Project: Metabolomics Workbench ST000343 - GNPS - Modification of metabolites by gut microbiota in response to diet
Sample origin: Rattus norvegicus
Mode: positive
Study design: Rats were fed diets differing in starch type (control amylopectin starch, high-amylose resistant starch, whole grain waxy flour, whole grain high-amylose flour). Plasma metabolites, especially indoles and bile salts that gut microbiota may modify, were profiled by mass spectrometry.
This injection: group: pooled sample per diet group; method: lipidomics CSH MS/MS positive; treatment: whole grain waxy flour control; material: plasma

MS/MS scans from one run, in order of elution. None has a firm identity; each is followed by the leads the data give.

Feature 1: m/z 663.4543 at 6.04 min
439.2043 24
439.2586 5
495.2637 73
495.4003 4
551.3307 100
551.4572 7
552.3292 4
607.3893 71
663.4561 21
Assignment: Ion formula C42H64O4P+; adduct and structure open. Likely class: Organic phosphoric acids and derivatives. A better scan would help confirm this. Estimated probability 0.98.
Peak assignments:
- m/z 495.2637 C30H40O4P+
- m/z 607.3893 C38H56O4P+
- m/z 663.4561 C42H64O4P+ precursor

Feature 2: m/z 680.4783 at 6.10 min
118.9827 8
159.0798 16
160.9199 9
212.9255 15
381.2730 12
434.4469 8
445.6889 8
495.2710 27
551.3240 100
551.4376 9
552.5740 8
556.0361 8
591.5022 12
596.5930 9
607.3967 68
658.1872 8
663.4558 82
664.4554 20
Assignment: Best ion formula, uncertain: C42H67NO4P+. A better scan would help confirm this.

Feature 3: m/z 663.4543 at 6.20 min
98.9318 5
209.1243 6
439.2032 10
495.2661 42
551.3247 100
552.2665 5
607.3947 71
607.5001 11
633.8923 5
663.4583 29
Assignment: [M+H]+ of C42H63O4P, probably Tris(2,4-di-tert-butylphenyl)phosphate, CC(C)(C)c1ccc(OP(=O)(Oc2ccc(C(C)(C)C)cc2C(C)(C)C)Oc2ccc(C(C)(C)C)cc2C(C)(C)C)c(C(C)(C)C)c1. A better scan would help confirm this. Estimated probability 0.74.
Candidates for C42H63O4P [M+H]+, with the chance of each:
- Tris(2,4-di-tert-butylphenyl)phosphate, CC(C)(C)c1ccc(OP(=O)(Oc2ccc(C(C)(C)C)cc2C(C)(C)C)Oc2ccc(C(C)(C)C)cc2C(C)(C)C)c(C(C)(C)C)c1, p=74%
- tris(3,5-ditert-butylphenyl) phosphate, CC(C)(C)c1cc(OP(=O)(Oc2cc(C(C)(C)C)cc(C(C)(C)C)c2)Oc2cc(C(C)(C)C)cc(C(C)(C)C)c2)cc(C(C)(C)C)c1, p=4%
- not listed, p=22%
Peak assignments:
- m/z 439.2032 C26H32O4P+
- m/z 495.2661 C30H40O4P+
- m/z 551.3247 C34H48O4P+
- m/z 663.4583 C42H64O4P+ precursor

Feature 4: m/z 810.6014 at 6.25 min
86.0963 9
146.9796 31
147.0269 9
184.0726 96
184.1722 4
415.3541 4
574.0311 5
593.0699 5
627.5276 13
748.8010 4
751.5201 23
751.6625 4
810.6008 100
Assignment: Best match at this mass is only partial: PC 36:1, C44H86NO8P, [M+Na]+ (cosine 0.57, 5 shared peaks). No formula scored well.

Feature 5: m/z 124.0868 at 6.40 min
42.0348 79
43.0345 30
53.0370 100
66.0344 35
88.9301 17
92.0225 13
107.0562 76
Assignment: Ion C6H10N3+, likely [M+H]+ of C6H9N3; structure open. Much of the strong signal is not assigned to this ion.

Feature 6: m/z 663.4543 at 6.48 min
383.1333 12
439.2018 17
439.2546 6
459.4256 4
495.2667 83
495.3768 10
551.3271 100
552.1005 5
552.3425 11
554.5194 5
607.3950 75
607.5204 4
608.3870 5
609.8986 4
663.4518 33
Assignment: Ion formula C42H64O4P+; adduct and structure open. A better scan would help confirm this.

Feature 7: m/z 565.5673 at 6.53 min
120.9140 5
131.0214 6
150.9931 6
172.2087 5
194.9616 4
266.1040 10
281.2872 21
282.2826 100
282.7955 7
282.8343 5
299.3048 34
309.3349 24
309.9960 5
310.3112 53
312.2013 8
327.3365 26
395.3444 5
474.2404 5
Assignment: Ion formula C36H73N2O2+; adduct and structure open. A better scan would help confirm this. Much of the strong signal is not assigned to this ion.

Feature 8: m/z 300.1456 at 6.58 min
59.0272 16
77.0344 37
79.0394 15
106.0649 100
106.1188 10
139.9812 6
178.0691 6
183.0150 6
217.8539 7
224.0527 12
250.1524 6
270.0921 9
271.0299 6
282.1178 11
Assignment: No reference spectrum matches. No formula scored well.

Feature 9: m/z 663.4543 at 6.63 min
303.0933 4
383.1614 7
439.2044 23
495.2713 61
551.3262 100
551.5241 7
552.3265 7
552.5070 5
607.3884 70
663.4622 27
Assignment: [M+H]+ of C42H63O4P, probably Tris(2,4-di-tert-butylphenyl)phosphate, CC(C)(C)c1ccc(OP(=O)(Oc2ccc(C(C)(C)C)cc2C(C)(C)C)Oc2ccc(C(C)(C)C)cc2C(C)(C)C)c(C(C)(C)C)c1. A better scan would help confirm this. Estimated probability 0.74.
Candidates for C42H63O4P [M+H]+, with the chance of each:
- Tris(2,4-di-tert-butylphenyl)phosphate, CC(C)(C)c1ccc(OP(=O)(Oc2ccc(C(C)(C)C)cc2C(C)(C)C)Oc2ccc(C(C)(C)C)cc2C(C)(C)C)c(C(C)(C)C)c1, p=74%
- tris(3,5-ditert-butylphenyl) phosphate, CC(C)(C)c1cc(OP(=O)(Oc2cc(C(C)(C)C)cc(C(C)(C)C)c2)Oc2cc(C(C)(C)C)cc(C(C)(C)C)c2)cc(C(C)(C)C)c1, p=4%
- not listed, p=22%
Peak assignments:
- m/z 551.3262 C34H48O4P+
- m/z 607.3884 C38H56O4P+

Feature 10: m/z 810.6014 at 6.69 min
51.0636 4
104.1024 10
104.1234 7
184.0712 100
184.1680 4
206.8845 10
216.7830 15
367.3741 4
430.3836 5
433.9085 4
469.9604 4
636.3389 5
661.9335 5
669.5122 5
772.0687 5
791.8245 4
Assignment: Ion formula C46H85NO8P+; adduct and structure open.

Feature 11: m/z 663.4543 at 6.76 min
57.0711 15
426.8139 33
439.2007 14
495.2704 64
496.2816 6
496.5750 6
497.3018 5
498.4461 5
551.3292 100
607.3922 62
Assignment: Ion formula C42H64O4P+; adduct and structure open. A better scan would help confirm this.

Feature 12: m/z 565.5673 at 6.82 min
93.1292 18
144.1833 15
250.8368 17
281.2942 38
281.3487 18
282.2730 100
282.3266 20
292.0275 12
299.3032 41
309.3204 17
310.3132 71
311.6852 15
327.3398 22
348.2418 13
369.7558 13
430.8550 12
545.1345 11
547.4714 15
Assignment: Best ion formula, uncertain: C36H73N2O2+. Much of the strong signal is not assigned to this ion.

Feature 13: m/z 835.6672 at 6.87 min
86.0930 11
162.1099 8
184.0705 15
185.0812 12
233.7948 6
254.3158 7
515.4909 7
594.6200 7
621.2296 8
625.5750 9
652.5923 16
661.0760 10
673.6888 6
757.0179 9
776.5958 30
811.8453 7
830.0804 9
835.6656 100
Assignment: Best ion formula, uncertain: C47H93N2NaO6P+.

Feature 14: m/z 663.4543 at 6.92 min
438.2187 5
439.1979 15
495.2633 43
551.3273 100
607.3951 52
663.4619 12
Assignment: [M+H]+ of C42H63O4P, probably Tris(2,4-di-tert-butylphenyl)phosphate, CC(C)(C)c1ccc(OP(=O)(Oc2ccc(C(C)(C)C)cc2C(C)(C)C)Oc2ccc(C(C)(C)C)cc2C(C)(C)C)c(C(C)(C)C)c1. A better scan would help confirm this. Estimated probability 0.87.
Candidates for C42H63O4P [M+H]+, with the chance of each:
- Tris(2,4-di-tert-butylphenyl)phosphate, CC(C)(C)c1ccc(OP(=O)(Oc2ccc(C(C)(C)C)cc2C(C)(C)C)Oc2ccc(C(C)(C)C)cc2C(C)(C)C)c(C(C)(C)C)c1, p=87%
- not listed, p=13%
Peak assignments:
- m/z 495.2633 C30H40O4P+
- m/z 551.3273 C34H48O4P+

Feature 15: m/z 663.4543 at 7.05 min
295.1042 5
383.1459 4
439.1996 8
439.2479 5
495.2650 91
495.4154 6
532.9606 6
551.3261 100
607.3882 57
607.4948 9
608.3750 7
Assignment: [M+H]+ of C42H63O4P, probably Tris(2,4-di-tert-butylphenyl)phosphate, CC(C)(C)c1ccc(OP(=O)(Oc2ccc(C(C)(C)C)cc2C(C)(C)C)Oc2ccc(C(C)(C)C)cc2C(C)(C)C)c(C(C)(C)C)c1. A better scan would help confirm this. Estimated probability 0.74.
Candidates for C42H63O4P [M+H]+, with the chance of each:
- Tris(2,4-di-tert-butylphenyl)phosphate, CC(C)(C)c1ccc(OP(=O)(Oc2ccc(C(C)(C)C)cc2C(C)(C)C)Oc2ccc(C(C)(C)C)cc2C(C)(C)C)c(C(C)(C)C)c1, p=74%
- tris(3,5-ditert-butylphenyl) phosphate, CC(C)(C)c1cc(OP(=O)(Oc2cc(C(C)(C)C)cc(C(C)(C)C)c2)Oc2cc(C(C)(C)C)cc(C(C)(C)C)c2)cc(C(C)(C)C)c1, p=4%
- not listed, p=22%
Peak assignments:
- m/z 495.2650 C30H40O4P+
- m/z 551.3261 C34H48O4P+
- m/z 607.3882 C38H56O4P+

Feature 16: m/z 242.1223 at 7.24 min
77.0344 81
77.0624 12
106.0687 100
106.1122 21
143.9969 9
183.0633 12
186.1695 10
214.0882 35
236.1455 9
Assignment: Ion formula C12H20NO2S+; adduct and structure open. A better scan would help confirm this. Much of the strong signal is not assigned to this ion.

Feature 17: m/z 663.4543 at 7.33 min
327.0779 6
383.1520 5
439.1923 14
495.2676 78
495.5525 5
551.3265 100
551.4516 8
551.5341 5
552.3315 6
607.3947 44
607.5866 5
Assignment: Ion formula C42H64O4P+; adduct and structure open. A better scan would help confirm this.

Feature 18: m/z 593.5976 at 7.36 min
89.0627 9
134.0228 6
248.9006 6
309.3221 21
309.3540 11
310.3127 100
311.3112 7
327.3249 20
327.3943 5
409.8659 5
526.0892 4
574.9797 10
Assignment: Best ion formula, uncertain: C38H77N2O2+. A better scan would help confirm this.

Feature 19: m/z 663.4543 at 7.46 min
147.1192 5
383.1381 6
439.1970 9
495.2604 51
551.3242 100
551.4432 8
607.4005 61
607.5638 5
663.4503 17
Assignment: Ion formula C42H64O4P+; adduct and structure open.

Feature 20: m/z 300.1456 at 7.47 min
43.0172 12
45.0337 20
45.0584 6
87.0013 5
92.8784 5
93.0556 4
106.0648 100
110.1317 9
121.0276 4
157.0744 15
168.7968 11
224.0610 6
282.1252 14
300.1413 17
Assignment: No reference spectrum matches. No formula scored well.

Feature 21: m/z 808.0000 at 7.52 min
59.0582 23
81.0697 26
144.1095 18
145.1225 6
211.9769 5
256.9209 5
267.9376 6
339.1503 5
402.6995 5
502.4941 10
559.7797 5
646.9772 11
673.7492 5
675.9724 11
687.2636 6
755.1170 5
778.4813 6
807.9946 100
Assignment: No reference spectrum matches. No formula scored well.

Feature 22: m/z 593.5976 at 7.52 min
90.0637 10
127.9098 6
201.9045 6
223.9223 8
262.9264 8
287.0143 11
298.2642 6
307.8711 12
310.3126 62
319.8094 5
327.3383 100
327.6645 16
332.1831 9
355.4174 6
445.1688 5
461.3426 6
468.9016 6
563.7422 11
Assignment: Ion C38H77N2O2+, likely [M+H]+ of C38H76N2O2; structure open.

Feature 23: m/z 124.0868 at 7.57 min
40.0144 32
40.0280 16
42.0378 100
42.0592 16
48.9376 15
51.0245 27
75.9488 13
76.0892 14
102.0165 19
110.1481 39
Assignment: Best ion formula, uncertain: C6H10N3+. A better scan would help confirm this. Much of the strong signal is not assigned to this ion.

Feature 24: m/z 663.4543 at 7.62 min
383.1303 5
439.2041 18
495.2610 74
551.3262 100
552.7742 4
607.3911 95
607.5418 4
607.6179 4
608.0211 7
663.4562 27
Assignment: [M+H]+ of C42H63O4P; a weak lead is Tris(2,4-di-tert-butylphenyl)phosphate, CC(C)(C)c1ccc(OP(=O)(Oc2ccc(C(C)(C)C)cc2C(C)(C)C)Oc2ccc(C(C)(C)C)cc2C(C)(C)C)c(C(C)(C)C)c1 or something close to it. A better scan would help confirm this. Estimated probability 0.69.
Candidates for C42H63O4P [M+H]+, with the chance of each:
- Tris(2,4-di-tert-butylphenyl)phosphate, CC(C)(C)c1ccc(OP(=O)(Oc2ccc(C(C)(C)C)cc2C(C)(C)C)Oc2ccc(C(C)(C)C)cc2C(C)(C)C)c(C(C)(C)C)c1, p=38%
- tris(2,3-ditert-butylphenyl) phosphate, CC(C)(C)c1cccc(OP(=O)(Oc2cccc(C(C)(C)C)c2C(C)(C)C)Oc2cccc(C(C)(C)C)c2C(C)(C)C)c1C(C)(C)C, p=4%
- not listed, p=58%
Peak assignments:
- m/z 551.3262 C34H48O4P+
- m/z 607.3911 C38H56O4P+
- m/z 663.4562 C42H64O4P+ precursor

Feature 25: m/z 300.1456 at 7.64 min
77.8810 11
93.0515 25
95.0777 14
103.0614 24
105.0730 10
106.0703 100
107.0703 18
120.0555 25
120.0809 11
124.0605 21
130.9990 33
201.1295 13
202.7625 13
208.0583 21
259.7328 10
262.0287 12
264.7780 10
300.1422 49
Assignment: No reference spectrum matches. No formula scored well. Precursor loses C6H12O6 to 120.0809.
